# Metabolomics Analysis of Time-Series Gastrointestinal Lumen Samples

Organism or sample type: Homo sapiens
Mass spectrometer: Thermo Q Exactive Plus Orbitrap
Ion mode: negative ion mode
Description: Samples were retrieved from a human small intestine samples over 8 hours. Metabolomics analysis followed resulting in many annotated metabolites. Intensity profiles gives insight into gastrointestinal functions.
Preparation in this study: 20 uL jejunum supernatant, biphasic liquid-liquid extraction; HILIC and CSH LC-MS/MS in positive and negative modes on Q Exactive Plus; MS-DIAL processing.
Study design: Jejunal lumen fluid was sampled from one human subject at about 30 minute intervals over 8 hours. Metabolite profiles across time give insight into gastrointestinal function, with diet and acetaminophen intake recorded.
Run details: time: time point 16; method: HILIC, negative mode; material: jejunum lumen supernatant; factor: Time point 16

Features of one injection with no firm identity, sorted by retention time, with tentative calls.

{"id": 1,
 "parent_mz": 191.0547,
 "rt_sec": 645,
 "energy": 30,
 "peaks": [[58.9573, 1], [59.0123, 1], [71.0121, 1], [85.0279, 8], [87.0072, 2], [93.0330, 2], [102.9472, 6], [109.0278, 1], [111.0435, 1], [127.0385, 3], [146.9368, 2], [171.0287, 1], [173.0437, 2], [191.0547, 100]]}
[M-H]- of C7H12O6, probably Quinic acid, O=C(O)C1(O)CC(O)C(O)C(O)C1.
Chance of each structure for C7H12O6 [M-H]-: Quinic acid, O=C(O)C1(O)CC(O)C(O)C(O)C1: 0.88 | other: 0.12
Peak formulas, by exact mass: 191.0547 C7H11O6- (precursor) | 173.0437 C7H9O5- | 127.0385 C6H7O3- | 111.0435 C6H7O2- | 109.0278 C6H5O2- | 93.0330 C6H5O- | 87.0072 C3H3O3- | 85.0279 C4H5O2- | 71.0121 C3H3O2- | 59.0123 C2H3O2- acetate or sugar cross-ring ion

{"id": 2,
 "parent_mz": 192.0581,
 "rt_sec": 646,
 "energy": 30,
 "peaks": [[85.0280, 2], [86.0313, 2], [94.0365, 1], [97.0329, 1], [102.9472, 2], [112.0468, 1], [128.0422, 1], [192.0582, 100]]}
Ion formula probably C7H11O6-. What was isolated is the M+1 isotope of that ion.

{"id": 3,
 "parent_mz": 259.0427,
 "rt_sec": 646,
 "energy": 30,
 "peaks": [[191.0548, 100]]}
[M-H+HCOONa]- of C7H12O6, probably Quinic acid, O=C(O)C1(O)CC(O)C(O)C(O)C1. Likely class: Organooxygen compounds. Another ion of the same compound would help confirm this.
Peak formulas, by exact mass: 191.0548 C7H11O6- quinate

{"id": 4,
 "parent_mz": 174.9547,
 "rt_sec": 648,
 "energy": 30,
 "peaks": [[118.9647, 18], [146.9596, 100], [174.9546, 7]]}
Probably not a sample metabolite as such: calcium adduct ion, CaC3H3O6-.

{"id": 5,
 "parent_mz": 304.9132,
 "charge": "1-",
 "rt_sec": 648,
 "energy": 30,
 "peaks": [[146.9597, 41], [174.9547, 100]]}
Likely inorganic or metal-containing ion.

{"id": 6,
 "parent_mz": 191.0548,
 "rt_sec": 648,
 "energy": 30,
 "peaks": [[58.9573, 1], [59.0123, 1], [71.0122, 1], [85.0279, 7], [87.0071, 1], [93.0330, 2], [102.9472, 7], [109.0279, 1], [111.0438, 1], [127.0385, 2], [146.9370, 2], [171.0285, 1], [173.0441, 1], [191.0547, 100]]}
[M-H]- of C7H12O6, probably Quinic acid, O=C(O)C1(O)CC(O)C(O)C(O)C1.
Chance of each structure for C7H12O6 [M-H]-: Quinic acid, O=C(O)C1(O)CC(O)C(O)C(O)C1: 0.88 | other: 0.12
Peak formulas, by exact mass: 191.0547 C7H11O6- (precursor) | 173.0441 C7H9O5- | 127.0385 C6H7O3- | 111.0438 C6H7O2- | 109.0279 C6H5O2- | 93.0330 C6H5O- | 87.0071 C3H3O3- | 85.0279 C4H5O2- | 71.0122 C3H3O2- | 59.0123 C2H3O2- acetate or sugar cross-ring ion

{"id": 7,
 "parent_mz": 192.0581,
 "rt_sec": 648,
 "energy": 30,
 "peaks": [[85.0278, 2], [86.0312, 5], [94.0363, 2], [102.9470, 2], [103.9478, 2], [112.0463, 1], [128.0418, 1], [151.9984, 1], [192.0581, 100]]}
Ion formula probably C7H11O6-. What was isolated is the M+1 isotope of that ion.

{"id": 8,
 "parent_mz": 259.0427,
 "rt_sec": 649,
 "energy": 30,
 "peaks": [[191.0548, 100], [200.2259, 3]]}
[M-H+HCOONa]- of C7H12O6, probably Quinic acid, O=C(O)C1(O)CC(O)C(O)C(O)C1. Another ion of the same compound would help confirm this.
Peak formulas, by exact mass: 191.0548 C7H11O6- quinate

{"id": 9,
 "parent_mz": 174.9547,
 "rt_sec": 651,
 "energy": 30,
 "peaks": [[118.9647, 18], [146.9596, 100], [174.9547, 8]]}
Probably not a sample metabolite as such: calcium adduct ion, CaC3H3O6-.

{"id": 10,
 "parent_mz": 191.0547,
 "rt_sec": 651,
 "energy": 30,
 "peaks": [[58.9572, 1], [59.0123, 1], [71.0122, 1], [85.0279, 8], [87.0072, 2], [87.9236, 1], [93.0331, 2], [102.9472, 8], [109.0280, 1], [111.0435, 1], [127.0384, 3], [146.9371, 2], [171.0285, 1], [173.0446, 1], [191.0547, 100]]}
Composition C7H11O6-; not identified further.
Peak formulas, by exact mass: 191.0547 C7H11O6- (precursor) | 173.0446 C7H9O5- | 127.0384 C6H7O3- | 111.0435 C6H7O2- | 109.0280 C6H5O2- | 93.0331 C6H5O- | 87.0072 C3H3O3- | 85.0279 C4H5O2- | 71.0122 C3H3O2- | 59.0123 C2H3O2-

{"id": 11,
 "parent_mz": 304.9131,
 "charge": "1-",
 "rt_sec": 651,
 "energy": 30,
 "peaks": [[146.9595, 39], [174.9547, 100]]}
Likely inorganic or metal-containing ion.

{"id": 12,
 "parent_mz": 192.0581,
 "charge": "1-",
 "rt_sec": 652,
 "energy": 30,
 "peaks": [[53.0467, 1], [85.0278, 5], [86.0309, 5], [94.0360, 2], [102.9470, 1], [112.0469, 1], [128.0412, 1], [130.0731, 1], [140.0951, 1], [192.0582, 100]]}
Composition C7H11O6-; not identified further. What was isolated is the M+1 isotope of that ion.

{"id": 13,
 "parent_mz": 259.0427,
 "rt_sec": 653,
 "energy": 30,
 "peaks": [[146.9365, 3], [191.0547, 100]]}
[M-H+HCOONa]- of C7H12O6, probably Quinic acid, O=C(O)C1(O)CC(O)C(O)C(O)C1. Likely class: Organooxygen compounds. Another ion of the same compound would help confirm this.
Peak formulas, by exact mass: 191.0547 C7H11O6- quinate

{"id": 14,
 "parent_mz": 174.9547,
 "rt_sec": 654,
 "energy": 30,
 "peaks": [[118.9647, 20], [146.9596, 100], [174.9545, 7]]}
Probably not a sample metabolite as such: calcium adduct ion, CaC3H3O6-.

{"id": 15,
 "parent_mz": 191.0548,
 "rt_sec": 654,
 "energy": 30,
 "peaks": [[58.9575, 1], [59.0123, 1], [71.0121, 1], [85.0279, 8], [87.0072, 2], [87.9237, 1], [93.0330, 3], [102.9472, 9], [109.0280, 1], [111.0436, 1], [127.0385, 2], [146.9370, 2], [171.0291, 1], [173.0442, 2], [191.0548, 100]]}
Composition C7H11O6-; not identified further.
Peak formulas, by exact mass: 191.0548 C7H11O6- (precursor) | 173.0442 C7H9O5- | 127.0385 C6H7O3- | 111.0436 C6H7O2- | 109.0280 C6H5O2- | 93.0330 C6H5O- | 87.0072 C3H3O3- | 85.0279 C4H5O2- | 71.0121 C3H3O2- | 59.0123 C2H3O2-

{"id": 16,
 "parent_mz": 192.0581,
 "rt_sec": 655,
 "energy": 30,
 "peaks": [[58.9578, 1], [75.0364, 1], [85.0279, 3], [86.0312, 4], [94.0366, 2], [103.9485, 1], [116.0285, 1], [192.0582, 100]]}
Composition C7H11O6-; not identified further. What was isolated is the M+1 isotope of that ion.

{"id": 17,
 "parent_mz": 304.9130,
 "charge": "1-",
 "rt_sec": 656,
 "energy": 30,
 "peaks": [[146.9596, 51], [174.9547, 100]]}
Likely inorganic or metal-containing ion.

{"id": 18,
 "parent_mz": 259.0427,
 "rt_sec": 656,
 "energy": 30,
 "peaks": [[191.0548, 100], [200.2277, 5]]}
[M-H+HCOONa]- of C7H12O6, probably Quinic acid, O=C(O)C1(O)CC(O)C(O)C(O)C1. Another ion of the same compound would help confirm this.
Peak formulas, by exact mass: 191.0548 C7H11O6- quinate

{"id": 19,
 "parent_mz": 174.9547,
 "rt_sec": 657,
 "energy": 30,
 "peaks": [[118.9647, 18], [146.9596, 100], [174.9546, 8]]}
Probably not a sample metabolite as such: calcium adduct ion, CaC3H3O6-.
